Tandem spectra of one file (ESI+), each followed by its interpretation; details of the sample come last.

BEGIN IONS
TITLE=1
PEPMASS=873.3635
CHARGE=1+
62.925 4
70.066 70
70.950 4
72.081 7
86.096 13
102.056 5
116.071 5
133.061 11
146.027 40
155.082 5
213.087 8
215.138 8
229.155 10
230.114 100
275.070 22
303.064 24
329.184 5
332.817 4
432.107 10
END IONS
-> By mass alone: 155.082 C7H11N2O2+, 86.096 C5H12N+, 72.081 C4H10N+, 70.066 C4H8N+. Commonly read as 70.066 (proline immonium), though other structures fit. No confident formula. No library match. It comes off at 321 s.

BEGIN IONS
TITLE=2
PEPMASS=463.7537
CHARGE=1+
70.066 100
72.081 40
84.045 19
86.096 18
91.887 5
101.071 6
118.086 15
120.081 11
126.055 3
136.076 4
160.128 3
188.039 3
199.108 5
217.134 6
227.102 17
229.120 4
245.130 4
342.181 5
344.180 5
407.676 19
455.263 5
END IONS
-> By mass alone: 120.081 C8H10N+, 118.086 C5H12NO2+, 101.071 C4H9N2O+, 86.096 C5H12N+, 84.045 C4H6NO+, 72.081 C4H10N+, 70.066 C4H8N+. Commonly read as 86.096 (leucine or isoleucine immonium), 84.045 (glutamate or glutamine fragment), 70.066 (proline immonium), though other structures fit. No confident formula. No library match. It comes off at 376 s.

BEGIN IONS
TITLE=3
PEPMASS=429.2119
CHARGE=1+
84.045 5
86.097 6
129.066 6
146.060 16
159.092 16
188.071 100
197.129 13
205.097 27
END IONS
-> Ion C22H29N4O5+, likely [M+H]+ of C22H28N4O5; structure open. Confidence 0.82. It comes off at 388 s.
Chance of each structure for C22H28N4O5 [M+H]+: CCC(C)C(NC(=O)C1CCC(=O)N1)C(=O)NC(Cc1c[nH]c2ccccc12)C(=O)O (in silico) (14%); none of these (86%)
Annotated peaks: 84.045: C4H6NO+; 86.097: C5H12N+; 129.066: C5H9N2O2+; 146.060: C9H8NO+; 159.092: C10H11N2+; 188.071: C11H10NO2+; 197.129: C10H17N2O2+; 205.097: C11H13N2O2+

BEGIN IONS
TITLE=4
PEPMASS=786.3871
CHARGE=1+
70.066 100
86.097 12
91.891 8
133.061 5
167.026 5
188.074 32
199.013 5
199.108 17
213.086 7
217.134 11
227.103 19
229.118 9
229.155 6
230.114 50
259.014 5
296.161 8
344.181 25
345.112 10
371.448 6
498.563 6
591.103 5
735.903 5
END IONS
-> By mass alone: 86.097 C5H12N+, 70.066 C4H8N+. Commonly read as 70.066 (proline immonium), though other structures fit. No confident formula. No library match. It comes off at 415 s.

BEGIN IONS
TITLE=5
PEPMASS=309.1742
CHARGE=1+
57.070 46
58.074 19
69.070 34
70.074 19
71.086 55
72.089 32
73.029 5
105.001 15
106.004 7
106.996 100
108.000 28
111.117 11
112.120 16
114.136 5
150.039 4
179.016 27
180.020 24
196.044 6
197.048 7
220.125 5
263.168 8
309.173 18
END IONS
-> By mass alone: 111.117 C8H15+, 73.029 C3H5O2+, 71.086 C5H11+, 69.070 C5H9+, 57.070 C4H9+. No confident formula. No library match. It comes off at 462 s.

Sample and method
Organism or sample type: Bacteroides thetaiotaomicron
MS platform: Q Exactive
Preparation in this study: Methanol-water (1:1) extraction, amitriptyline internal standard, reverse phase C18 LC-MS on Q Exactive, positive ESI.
Strain: VPI-5482
Time: 6 h
Setting: anaerobic
Material: culture supernatant
Method: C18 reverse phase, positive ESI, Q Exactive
Dose: 100 uL
Medium: diluted BHI
Treatment: IQ
Extract: methanol-water (1:1)
Data set: Bacteroides thetaiotaomicron
Accession: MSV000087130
